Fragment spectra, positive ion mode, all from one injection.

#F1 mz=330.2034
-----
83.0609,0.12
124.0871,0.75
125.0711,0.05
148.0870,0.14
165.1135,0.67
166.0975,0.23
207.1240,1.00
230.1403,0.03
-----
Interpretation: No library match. Candidate ion formulas, none certain: C16H24N7O+ 0.15. Low-mass fragments fit 166.0975 C8H12N3O+, 165.1135 C8H13N4+, 124.0871 C6H10N3+, 83.0609 C4H7N2+. It comes off at 710 s.

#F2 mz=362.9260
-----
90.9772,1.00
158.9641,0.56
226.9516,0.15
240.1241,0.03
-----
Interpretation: Likely salt cluster ion: C5H5O10Na6+. It comes off at 710 s.

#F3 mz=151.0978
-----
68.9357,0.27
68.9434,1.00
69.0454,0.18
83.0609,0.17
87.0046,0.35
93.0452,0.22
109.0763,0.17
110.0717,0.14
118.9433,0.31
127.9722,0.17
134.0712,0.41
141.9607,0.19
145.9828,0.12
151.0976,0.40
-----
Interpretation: Best ion formula, uncertain: C7H11N4+. It comes off at 712 s.

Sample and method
Species: Mus musculus
MS platform: Q Exactive
This injection: material: blood serum; treatment: LCMV infection (lymphocytic choriomeningitis virus); method: C18 RP UHPLC, Q Exactive, positive mode; extract: 80% methanol
Title: Lab Serum Samples 11122019
Tags: Mouse, serum
